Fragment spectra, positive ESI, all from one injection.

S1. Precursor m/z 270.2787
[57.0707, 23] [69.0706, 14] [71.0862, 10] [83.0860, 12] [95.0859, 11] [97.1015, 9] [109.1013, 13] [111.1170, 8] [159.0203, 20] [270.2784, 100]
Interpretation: Likely formula C17H32O ([M+NH4]+, ion C17H36NO+). RT = 680 s Energy setting: 30.
Assigned peaks: 270.2784 = precursor; 111.1170 = C8H15+; 109.1013 = C8H13+; 97.1015 = C7H13+; 95.0859 = C7H11+; 83.0860 = C6H11+; 71.0862 = C5H11+; 69.0706 = C5H9+; 57.0707 = C4H9+

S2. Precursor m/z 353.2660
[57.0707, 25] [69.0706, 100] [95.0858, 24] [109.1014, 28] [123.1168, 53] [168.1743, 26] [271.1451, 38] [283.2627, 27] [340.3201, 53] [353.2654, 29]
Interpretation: Low-mass fragments fit 109.1014 C8H13+, 95.0858 C7H11+, 69.0706 C5H9+. No formula scored well. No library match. RT = 672 s Energy setting: 30.

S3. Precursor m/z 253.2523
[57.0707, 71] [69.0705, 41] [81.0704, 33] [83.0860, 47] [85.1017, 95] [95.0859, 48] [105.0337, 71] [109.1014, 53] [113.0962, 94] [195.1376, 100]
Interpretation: Composition C17H33O+; not identified further. RT = 676 s Energy setting: 30.
Assigned peaks: 113.0962 = C7H13O+; 109.1014 = C8H13+; 95.0859 = C7H11+; 85.1017 = C6H13+; 83.0860 = C6H11+; 81.0704 = C6H9+; 69.0705 = C5H9+; 57.0707 = C4H9+

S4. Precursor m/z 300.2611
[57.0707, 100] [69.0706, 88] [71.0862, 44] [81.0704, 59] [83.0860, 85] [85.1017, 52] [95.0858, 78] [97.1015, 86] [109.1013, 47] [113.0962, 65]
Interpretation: Low-mass fragments fit 97.1015 C7H13+, 95.0858 C7H11+, 85.1017 C6H13+, 83.0860 C6H11+, 81.0704 C6H9+, 71.0862 C5H11+, 69.0706 C5H9+. No formula scored well. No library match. RT = 675 s Energy setting: 30.

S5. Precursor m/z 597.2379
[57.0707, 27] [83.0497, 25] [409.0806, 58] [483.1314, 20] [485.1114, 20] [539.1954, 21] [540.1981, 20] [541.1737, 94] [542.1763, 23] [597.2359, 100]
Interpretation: Low-mass fragments fit 83.0497 C5H7O+. No formula scored well. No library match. RT = 673 s Energy setting: 30.

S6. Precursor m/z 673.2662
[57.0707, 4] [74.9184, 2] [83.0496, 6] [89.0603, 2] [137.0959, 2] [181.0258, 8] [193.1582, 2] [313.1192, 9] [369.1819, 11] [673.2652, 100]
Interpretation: Low-mass fragments fit 89.0603 C4H9O2+, 83.0496 C5H7O+. No formula scored well. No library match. RT = 670 s Energy setting: 30.

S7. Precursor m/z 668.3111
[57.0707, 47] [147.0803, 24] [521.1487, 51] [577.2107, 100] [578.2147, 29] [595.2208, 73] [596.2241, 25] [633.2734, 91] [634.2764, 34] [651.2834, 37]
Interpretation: No formula scored well. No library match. RT = 677 s Energy setting: 30.

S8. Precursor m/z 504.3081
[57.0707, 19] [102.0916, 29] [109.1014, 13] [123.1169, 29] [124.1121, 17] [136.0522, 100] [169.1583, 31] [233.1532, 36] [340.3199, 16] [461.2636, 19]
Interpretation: Low-mass fragments fit 124.1121 C8H14N+, 109.1014 C8H13+, 102.0916 C5H12NO+. No formula scored well. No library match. RT = 678 s Energy setting: 30.

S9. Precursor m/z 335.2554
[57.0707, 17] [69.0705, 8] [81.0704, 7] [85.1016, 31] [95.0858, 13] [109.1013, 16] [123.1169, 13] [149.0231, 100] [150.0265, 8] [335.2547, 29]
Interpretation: Best ion formula, uncertain: C19H36NaO3+. Another ion of the same compound would help confirm this. RT = 671 s Energy setting: 30.

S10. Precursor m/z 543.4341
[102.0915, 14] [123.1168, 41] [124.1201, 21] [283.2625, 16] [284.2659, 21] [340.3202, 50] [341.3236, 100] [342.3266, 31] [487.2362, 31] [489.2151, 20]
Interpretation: Low-mass fragments fit 102.0915 C5H12NO+. No formula scored well. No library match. The spectrum may be mixed. RT = 675 s Energy setting: 30.

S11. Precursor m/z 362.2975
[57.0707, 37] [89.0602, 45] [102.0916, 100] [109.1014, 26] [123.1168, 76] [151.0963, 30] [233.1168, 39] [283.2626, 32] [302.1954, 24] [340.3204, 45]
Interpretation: Low-mass fragments fit 109.1014 C8H13+, 102.0916 C5H12NO+, 89.0602 C4H9O2+. Commonly read as 89.0602 (polyethylene glycol unit), though other structures fit. No formula scored well. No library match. RT = 674 s Energy setting: 30.

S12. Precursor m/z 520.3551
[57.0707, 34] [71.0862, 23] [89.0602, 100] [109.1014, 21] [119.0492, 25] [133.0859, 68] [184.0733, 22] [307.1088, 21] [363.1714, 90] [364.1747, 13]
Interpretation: Best ion formula, uncertain: C30H51NO4P+. The call may need more than this one scan. RT = 677 s Energy setting: 30.
Assigned peaks: 363.1714 = C20H28O4P+; 307.1088 = C16H20O4P+; 184.0733 = C5H15NO4P+; 119.0492 = C8H7O+; 109.1014 = C8H13+; 71.0862 = C5H11+; 57.0707 = C4H9+

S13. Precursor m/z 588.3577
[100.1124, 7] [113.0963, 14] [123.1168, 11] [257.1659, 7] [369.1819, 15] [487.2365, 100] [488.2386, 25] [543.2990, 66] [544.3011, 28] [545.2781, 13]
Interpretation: Low-mass fragments fit 113.0963 C7H13O+, 100.1124 C6H14N+. No formula scored well. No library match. RT = 672 s Energy setting: 30.

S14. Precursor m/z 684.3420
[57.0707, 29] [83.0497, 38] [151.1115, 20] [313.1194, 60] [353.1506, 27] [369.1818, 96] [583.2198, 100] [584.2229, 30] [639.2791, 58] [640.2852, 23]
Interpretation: Low-mass fragments fit 83.0497 C5H7O+. No formula scored well. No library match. RT = 680 s Energy setting: 30.

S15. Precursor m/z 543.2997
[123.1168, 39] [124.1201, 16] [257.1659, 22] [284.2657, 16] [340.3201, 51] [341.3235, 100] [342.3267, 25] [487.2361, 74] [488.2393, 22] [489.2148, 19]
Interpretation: Best ion formula, uncertain: C24H47O13+. The call may need more than this one scan. RT = 672 s Energy setting: 30.

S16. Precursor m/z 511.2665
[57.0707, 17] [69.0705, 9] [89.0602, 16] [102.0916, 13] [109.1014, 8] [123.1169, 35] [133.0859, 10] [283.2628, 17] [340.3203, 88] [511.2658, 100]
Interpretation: Low-mass fragments fit 133.0859 C6H13O3+, 109.1014 C8H13+, 102.0916 C5H12NO+, 89.0602 C4H9O2+, 69.0705 C5H9+. Commonly read as 89.0602 (polyethylene glycol unit), though other structures fit. Formula candidates: C24H40N4O6P+ 0.29. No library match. RT = 677 s Energy setting: 30.

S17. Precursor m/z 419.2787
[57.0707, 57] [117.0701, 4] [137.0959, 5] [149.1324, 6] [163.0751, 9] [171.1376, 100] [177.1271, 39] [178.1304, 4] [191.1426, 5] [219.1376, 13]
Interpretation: Best ion formula, uncertain: C25H39O5+. RT = 679 s Energy setting: 30.
Assigned peaks: 219.1376 = C14H19O2+; 191.1426 = C13H19O+; 177.1271 = C12H17O+; 171.1376 = C10H19O2+; 163.0751 = C10H11O2+; 149.1324 = C11H17+; 137.0959 = C9H13O+; 117.0701 = C9H9+; 57.0707 = C4H9+

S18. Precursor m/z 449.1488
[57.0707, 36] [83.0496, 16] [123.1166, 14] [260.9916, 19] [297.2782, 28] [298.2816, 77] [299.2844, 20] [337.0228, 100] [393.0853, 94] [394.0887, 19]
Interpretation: Low-mass fragments fit 83.0496 C5H7O+. No formula scored well. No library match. RT = 674 s Energy setting: 30.

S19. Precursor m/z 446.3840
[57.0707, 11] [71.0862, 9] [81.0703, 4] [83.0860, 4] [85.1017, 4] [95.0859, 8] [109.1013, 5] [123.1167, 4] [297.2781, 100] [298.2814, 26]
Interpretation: Low-mass fragments fit 109.1013 C8H13+, 95.0859 C7H11+, 71.0862 C5H11+. No formula scored well. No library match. RT = 671 s Energy setting: 30.

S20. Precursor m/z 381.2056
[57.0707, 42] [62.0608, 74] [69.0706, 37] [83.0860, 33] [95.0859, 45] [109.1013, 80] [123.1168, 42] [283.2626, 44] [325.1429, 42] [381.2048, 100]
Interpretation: Best ion formula, uncertain: C24H29O4+. The spectrum may be mixed. RT = 670 s Energy setting: 30.
Assigned peaks: 381.2048 = precursor; 325.1429 = C20H21O4+ loss of C4H8; 109.1013 = C8H13+; 95.0859 = C7H11+; 83.0860 = C6H11+; 69.0706 = C5H9+; 57.0707 = C4H9+

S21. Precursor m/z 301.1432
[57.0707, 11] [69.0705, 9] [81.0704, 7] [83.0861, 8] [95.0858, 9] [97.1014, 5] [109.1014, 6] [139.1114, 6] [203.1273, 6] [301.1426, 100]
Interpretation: Best ion formula, uncertain: C18H21O4+. RT = 671 s Energy setting: 30.
Assigned peaks: 301.1426 = precursor; 139.1114 = C9H15O+; 109.1014 = C8H13+; 97.1014 = C7H13+; 95.0858 = C7H11+; 83.0861 = C6H11+; 81.0704 = C6H9+; 69.0705 = C5H9+; 57.0707 = C4H9+

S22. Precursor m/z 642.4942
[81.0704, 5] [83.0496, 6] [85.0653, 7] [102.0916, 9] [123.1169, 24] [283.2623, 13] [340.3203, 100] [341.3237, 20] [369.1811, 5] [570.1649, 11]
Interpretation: Low-mass fragments fit 102.0916 C5H12NO+, 85.0653 C5H9O+, 83.0496 C5H7O+. No formula scored well. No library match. RT = 678 s Energy setting: 30.

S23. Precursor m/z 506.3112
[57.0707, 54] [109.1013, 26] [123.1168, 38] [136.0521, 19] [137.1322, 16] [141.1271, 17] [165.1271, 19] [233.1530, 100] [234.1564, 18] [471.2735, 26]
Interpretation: Best ion formula, uncertain: C28H44NO7+. RT = 671 s Energy setting: 30.
Assigned peaks: 471.2735 = C28H39O6+ loss of H2O + NH3; 165.1271 = C11H17O+; 141.1271 = C9H17O+; 137.1322 = C10H17+; 136.0521 = C8H8O2+•; 109.1013 = C8H13+; 57.0707 = C4H9+

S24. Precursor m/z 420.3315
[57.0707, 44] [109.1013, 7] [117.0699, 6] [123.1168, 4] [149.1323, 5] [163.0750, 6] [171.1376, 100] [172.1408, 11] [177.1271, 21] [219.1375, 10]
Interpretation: [M+NH4]+ of C22H42O6, probably Triethylene glycol bis(2-ethylhexanoate), CCCCC(CC)C(=O)OCCOCCOCCOC(=O)C(CC)CCCC. RT = 679 s Energy setting: 30.
Assigned peaks: 219.1375 = C14H19O2+; 177.1271 = C12H17O+; 171.1376 = C10H19O2+ (*CCOC(=O)C(CC)CCCC); 163.0750 = C10H11O2+; 149.1323 = C11H17+; 117.0699 = C9H9+; 109.1013 = C8H13+; 57.0707 = C4H9+ (*CCCC)
Structure candidates for C22H42O6 [M+NH4]+, most likely first: Triethylene glycol bis(2-ethylhexanoate), CCCCC(CC)C(=O)OCCOCCOCCOC(=O)C(CC)CCCC: 0.80; not listed: 0.20

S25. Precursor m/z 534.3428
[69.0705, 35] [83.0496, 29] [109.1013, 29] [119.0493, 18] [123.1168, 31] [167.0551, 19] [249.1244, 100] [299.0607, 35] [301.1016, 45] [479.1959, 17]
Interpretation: Low-mass fragments fit 109.1013 C8H13+, 83.0496 C5H7O+, 69.0705 C5H9+. No formula scored well. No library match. RT = 674 s Energy setting: 30.

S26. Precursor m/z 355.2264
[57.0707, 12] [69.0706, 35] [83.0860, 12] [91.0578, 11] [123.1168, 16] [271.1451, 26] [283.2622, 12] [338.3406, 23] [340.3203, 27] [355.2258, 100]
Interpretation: Low-mass fragments fit 83.0860 C6H11+, 69.0706 C5H9+. No formula scored well. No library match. The spectrum may be mixed. RT = 669 s Energy setting: 30.

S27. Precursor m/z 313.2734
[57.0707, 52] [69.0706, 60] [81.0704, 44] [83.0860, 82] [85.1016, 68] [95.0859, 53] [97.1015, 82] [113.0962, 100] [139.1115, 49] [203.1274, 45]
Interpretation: Likely formula C19H36O3 ([M+H]+, ion C19H37O3+). Likely class: Fatty Acyls. RT = 679 s Energy setting: 30.
Assigned peaks: 139.1115 = C9H15O+; 113.0962 = C7H13O+; 97.1015 = C7H13+; 95.0859 = C7H11+; 85.1016 = C6H13+; 83.0860 = C6H11+; 81.0704 = C6H9+; 69.0706 = C5H9+; 57.0707 = C4H9+
Structure candidates for C19H36O3 [M+H]+, most likely first: Methyl 12-oxooctadecanoate, CCCCCCC(=O)CCCCCCCCCCC(=O)OC: 0.34; not listed: 0.66

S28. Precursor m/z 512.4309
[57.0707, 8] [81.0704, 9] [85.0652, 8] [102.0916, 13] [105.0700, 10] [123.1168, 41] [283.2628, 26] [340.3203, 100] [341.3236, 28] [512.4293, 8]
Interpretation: Low-mass fragments fit 105.0700 C8H9+, 102.0916 C5H12NO+, 85.0652 C5H9O+, 81.0704 C6H9+. No formula scored well. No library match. RT = 673 s Energy setting: 30.

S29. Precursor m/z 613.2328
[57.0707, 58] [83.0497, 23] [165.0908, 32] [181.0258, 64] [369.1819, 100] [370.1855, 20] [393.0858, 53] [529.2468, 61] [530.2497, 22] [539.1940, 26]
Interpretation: Low-mass fragments fit 83.0497 C5H7O+. No formula scored well. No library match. RT = 673 s Energy setting: 30.

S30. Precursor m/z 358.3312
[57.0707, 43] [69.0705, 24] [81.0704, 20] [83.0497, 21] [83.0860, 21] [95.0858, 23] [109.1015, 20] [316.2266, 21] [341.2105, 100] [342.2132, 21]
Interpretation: Best ion formula, uncertain: C21H44NO3+. The call may need more than this one scan. RT = 673 s Energy setting: 30.

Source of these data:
Species: Cricetulus griseus
MS platform: Thermo Q Exactive Orbitrap
Extract: acidified chloroform/methanol (1:2)
Material: Golgi membrane from CHO cells
Sample: Golgi membrane sample; chromatography: Reversed phase; ACQUITY BEH C8 column (2.1 × 100 mm, 1.7 µm)
Study: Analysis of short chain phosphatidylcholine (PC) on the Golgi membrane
